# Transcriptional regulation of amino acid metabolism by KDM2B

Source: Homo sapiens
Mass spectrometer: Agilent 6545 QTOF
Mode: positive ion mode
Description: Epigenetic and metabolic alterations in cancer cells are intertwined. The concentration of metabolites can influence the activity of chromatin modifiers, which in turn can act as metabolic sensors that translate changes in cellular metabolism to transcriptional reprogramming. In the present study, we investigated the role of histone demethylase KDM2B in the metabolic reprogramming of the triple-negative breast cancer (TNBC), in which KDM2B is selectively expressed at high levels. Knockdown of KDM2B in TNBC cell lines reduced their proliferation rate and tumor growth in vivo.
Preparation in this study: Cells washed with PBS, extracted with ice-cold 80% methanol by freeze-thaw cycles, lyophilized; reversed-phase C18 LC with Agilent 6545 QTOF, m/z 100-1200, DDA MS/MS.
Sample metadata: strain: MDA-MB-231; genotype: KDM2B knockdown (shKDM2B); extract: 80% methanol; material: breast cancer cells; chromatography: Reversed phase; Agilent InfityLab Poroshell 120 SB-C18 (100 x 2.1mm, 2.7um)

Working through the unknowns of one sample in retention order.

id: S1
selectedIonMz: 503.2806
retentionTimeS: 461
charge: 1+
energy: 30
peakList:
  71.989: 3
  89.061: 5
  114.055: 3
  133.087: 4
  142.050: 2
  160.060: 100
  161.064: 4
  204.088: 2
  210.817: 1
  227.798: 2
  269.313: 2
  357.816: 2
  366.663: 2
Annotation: Tentatively O=C(O)COCC(=O)NCCOCCOCCOCCOCCOCCOCCOCCO (C20H39NO12, [M+NH4]+). Confidence 0.68.
Peak assignments: 89.061 C4H9O2+; 160.060 C6H10NO4+
Chance of each structure for C20H39NO12 [M+NH4]+: O=C(O)COCC(=O)NCCOCCOCCOCCOCCOCCOCCOCCO 0.68; O=C(O)CNC(=O)COCCOCCOCCOCCOCCOCCOCCOCCO (in silico) 0.03; none of these 0.29

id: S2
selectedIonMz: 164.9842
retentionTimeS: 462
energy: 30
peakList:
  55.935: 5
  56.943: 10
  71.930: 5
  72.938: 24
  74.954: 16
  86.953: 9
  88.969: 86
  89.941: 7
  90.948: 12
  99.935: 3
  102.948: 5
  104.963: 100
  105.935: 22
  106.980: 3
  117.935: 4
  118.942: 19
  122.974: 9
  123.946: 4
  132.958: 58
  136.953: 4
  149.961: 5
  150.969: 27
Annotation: Likely inorganic or metal-containing ion. Confidence 0.80.

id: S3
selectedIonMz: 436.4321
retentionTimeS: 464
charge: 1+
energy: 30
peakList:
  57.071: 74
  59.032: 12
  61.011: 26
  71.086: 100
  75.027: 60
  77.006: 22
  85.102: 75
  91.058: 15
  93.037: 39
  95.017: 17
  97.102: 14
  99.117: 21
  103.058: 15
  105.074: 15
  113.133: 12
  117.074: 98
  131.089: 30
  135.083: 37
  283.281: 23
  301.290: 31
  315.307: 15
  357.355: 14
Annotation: By mass alone: 113.133 C8H17+, 99.117 C7H15+, 97.102 C7H13+, 85.102 C6H13+, 71.086 C5H11+. No confident formula. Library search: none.

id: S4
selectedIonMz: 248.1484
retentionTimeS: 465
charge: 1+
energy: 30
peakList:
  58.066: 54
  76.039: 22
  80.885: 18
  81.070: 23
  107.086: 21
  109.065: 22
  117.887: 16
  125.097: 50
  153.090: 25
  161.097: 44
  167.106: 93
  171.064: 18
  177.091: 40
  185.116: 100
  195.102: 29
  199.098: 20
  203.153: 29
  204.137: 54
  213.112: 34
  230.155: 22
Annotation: Best ion formula, uncertain: C11H22NO5+. A better scan would help confirm this.

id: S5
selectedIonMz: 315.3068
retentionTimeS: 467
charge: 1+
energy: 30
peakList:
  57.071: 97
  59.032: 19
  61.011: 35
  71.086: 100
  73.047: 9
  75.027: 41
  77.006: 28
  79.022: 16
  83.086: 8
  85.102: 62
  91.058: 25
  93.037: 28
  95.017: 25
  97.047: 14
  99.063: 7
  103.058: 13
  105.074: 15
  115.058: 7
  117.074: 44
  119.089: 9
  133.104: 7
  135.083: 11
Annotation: By mass alone: 85.102 C6H13+, 83.086 C6H11+, 71.086 C5H11+. No confident formula. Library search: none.

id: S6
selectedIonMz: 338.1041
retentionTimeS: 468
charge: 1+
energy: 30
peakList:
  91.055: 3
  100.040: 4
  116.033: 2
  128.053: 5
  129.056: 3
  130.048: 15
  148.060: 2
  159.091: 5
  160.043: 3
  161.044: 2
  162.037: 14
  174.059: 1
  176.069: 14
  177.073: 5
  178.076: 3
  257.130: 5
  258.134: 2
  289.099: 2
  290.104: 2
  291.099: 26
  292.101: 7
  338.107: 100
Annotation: By mass alone: 100.040 C4H6NO2+, 91.055 C7H7+. No confident formula. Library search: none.

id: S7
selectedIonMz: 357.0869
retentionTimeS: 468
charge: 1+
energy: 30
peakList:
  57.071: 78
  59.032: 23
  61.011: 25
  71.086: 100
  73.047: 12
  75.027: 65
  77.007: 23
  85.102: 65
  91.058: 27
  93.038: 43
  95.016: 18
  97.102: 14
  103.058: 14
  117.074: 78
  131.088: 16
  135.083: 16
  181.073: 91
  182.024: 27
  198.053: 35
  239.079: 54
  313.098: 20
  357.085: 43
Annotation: Tentatively Penicillin G, CC1(C)SC2C(NC(=O)Cc3ccccc3)C(=O)N2C1C(=O)O or a related isomer (C16H18N2O4S, [M+Na]+). Class: Carboxylic acids and derivatives. A better scan would help confirm this. Confidence 0.63.
Peak assignments: 57.071 C4H9+; 61.011 C2H5S+; 71.086 C5H11+; 75.027 C3H7S+; 77.007 C2H5OS+; 85.102 C6H13+; 91.058 C4H11S+; 93.038 C3H9OS+; 95.016 C2H7O2S+; 97.102 C7H13+; 103.058 C5H11S+; 117.074 C6H13S+; 198.053 C10H9NNaO2+; 313.098 C15H18N2NaO2S+; 357.085 C16H18N2NaO4S+ (precursor)
Chance of each structure for C16H18N2O4S [M+Na]+: Penicillin G, CC1(C)SC2C(NC(=O)Cc3ccccc3)C(=O)N2C1C(=O)O 0.63; benzylpenillic acid, CC1(C)SC2C(C(=O)O)N=C(Cc3ccccc3)N2C1C(=O)O 0.07; CC1(C)SC(C2N=C(Cc3ccccc3)OC2=O)NC1C(=O)O 0.05; Cc1ccc(C(=O)NC2C(=O)N3C2SC(C)(C)C3C(=O)O)cc1 0.05; COC1(N=Cc2ccccc2)C(=O)N2C(C(=O)O)C(C)(C)SC21 0.05; none of these 0.15

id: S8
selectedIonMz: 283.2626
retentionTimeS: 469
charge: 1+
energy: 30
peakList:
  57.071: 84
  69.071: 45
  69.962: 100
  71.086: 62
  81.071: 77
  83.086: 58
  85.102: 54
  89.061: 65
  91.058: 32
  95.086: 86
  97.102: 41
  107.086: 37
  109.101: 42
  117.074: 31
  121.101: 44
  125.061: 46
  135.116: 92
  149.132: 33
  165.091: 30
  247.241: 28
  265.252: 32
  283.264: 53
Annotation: Ion formula C18H35O2+; adduct and structure open. Confidence 0.99.
Peak assignments: 57.071 C4H9+; 69.071 C5H9+; 71.086 C5H11+; 81.071 C6H9+; 83.086 C6H11+; 85.102 C6H13+; 95.086 C7H11+; 97.102 C7H13+; 107.086 C8H11+; 109.101 C8H13+; 121.101 C9H13+; 149.132 C11H17+; 283.264 C18H35O2+ (precursor)

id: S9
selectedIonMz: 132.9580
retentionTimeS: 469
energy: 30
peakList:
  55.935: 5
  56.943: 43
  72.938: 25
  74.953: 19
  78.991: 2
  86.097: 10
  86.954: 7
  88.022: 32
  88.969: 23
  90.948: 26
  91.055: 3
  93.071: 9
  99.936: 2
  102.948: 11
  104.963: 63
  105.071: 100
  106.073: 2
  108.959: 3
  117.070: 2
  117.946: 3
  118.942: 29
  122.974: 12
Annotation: Likely inorganic or metal-containing ion. A better scan would help confirm this. Confidence 0.78.

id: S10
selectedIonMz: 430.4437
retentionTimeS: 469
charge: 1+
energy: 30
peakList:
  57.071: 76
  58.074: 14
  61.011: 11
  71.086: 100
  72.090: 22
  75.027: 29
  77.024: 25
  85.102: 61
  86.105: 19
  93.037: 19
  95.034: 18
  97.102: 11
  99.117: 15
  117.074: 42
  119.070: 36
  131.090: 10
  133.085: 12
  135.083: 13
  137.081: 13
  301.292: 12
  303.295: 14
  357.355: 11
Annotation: By mass alone: 119.070 C5H11O3+, 99.117 C7H15+, 97.102 C7H13+, 85.102 C6H13+, 77.024 C2H5O3+, 71.086 C5H11+. No confident formula. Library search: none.

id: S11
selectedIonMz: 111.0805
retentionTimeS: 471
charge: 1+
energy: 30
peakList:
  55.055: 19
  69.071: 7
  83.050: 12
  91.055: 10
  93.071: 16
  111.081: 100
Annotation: Ion C7H11O+, likely [M+H]+ of C7H10O; structure open. Confidence 0.89.
Peak assignments: 55.055 C4H7+; 69.071 C5H9+; 83.050 C5H7O+; 93.071 C7H9+; 111.081 C7H11O+ (precursor)

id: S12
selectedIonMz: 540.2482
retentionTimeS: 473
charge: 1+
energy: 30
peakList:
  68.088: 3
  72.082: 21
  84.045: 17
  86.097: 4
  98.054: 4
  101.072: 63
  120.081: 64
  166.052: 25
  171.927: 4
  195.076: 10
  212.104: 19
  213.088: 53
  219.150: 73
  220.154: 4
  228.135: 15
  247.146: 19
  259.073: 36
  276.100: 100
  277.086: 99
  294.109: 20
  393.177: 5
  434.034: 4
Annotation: Ion C24H38N5O7S+, likely [M+H]+ of C24H37N5O7S; structure open. Confidence 0.81.
Peak assignments: 72.082 C4H10N+; 84.045 C4H6NO+; 101.072 C4H9N2O+; 120.081 C8H10N+; 195.076 C7H9N5O2+•; 212.104 C9H14N3O3+; 213.088 C9H13N2O4+; 219.150 C13H19N2O+; 228.135 C10H18N3O3+; 247.146 C14H19N2O2+; 276.100 C15H16O5+•; 277.086 C10H17N2O5S+; 294.109 C13H16N3O5+
Chance of each structure for C24H37N5O7S [M+H]+: CC(C)C(NC(=O)C(N)Cc1ccccc1)C(=O)NC(CCC(N)=O)C(=O)NC(CCS(C)=O)C(=O)O (in silico) 0.19; none of these 0.81

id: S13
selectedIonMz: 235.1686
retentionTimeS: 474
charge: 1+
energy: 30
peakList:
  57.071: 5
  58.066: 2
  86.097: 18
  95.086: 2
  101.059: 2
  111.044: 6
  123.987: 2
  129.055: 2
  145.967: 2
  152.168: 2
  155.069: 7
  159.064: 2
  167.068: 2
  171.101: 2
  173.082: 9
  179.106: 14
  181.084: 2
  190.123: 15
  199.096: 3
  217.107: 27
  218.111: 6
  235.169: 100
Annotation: Neutral losses: C4H8 to 179.106. By mass alone: 111.044 C6H7O2+, 95.086 C7H11+, 86.097 C5H12N+, 57.071 C4H9+. Commonly read as 86.097 (leucine or isoleucine immonium), though other structures fit. No confident formula. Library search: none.

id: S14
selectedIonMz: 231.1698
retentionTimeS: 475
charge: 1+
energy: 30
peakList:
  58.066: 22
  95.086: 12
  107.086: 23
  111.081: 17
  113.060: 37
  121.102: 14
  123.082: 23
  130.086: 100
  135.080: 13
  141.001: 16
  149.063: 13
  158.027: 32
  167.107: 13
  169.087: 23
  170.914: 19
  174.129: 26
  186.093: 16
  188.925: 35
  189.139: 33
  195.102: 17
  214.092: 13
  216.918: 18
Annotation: By mass alone: 113.060 C6H9O2+, 111.081 C7H11O+, 95.086 C7H11+. No confident formula. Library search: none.

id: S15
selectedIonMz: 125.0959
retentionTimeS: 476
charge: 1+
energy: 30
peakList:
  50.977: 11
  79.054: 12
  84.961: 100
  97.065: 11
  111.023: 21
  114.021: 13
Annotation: Best ion formula, uncertain: C8H13O+. Possibly formed in the source. Some main peaks are unassigned, so the spectrum may be mixed.
